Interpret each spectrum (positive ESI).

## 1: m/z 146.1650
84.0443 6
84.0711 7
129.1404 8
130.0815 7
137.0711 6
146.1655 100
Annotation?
Ion C7H20N3+, likely [M+H]+ of C7H19N3; structure open. tR 16 s.

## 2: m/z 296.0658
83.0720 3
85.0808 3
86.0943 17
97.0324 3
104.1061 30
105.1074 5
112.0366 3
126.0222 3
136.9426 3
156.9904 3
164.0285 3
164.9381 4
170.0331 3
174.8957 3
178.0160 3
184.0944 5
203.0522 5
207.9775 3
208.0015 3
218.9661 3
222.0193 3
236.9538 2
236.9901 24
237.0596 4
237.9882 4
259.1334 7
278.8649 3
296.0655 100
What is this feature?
Composition C8H20KNO6P+; not identified further. This scan alone may not settle the call. tR 17 s.

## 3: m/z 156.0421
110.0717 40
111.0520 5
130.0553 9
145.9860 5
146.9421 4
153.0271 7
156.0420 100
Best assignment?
Best ion formula, uncertain: C5H11KNO2+. Another ion of the same compound would help confirm this. tR 18 s.

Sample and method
Organism or sample type: Mus musculus
Acquired on: maXis
Treatment: poly I:C, Streptococcus
Material: fetal liver
Project: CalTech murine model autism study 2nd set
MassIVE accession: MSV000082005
